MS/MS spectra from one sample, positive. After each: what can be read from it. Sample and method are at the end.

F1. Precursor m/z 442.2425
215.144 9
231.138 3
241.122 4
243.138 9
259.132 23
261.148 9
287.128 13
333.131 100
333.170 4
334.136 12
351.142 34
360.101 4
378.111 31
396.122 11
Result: Likely formula C22H32O8 ([M+NH4]+, ion C22H36NO8+). Some main peaks are unassigned, so the spectrum may be mixed. Observed at 531 s.

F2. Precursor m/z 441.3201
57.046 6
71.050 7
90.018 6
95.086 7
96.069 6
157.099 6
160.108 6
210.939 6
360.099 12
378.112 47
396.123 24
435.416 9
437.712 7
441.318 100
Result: Fragments with one fitting formula: 160.108 C6H14N3O2+, 95.086 C7H11+, 71.050 C4H7O+. No formula scored well. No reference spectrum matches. Observed at 527 s.

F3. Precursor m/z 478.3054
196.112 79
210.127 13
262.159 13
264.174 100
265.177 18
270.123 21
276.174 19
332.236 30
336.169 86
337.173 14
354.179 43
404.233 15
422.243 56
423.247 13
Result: [M+H]+ of C29H39N3O3; a weak lead is 29-hydroxyechinulin, C=CC(C)(C)c1[nH]c2c(CC=C(C)CO)cc(CC=C(C)C)cc2c1CC1NC(=O)C(C)NC1=O or something close to it. Observed at 530 s.
Peak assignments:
196.112 C14H14N+
210.127 C15H16N+
262.159 C19H20N+
264.174 C19H22N+
270.123 C15H16N3O2+
276.174 C20H22N+
332.236 C24H30N+
336.169 C20H22N3O2+
404.233 C25H30N3O2+ loss of C4H10O
422.243 C25H32N3O3+ loss of C4H8

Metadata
Listed for the study as a whole: Bacteria, Fungi
Instrument: Q Exactive Plus
This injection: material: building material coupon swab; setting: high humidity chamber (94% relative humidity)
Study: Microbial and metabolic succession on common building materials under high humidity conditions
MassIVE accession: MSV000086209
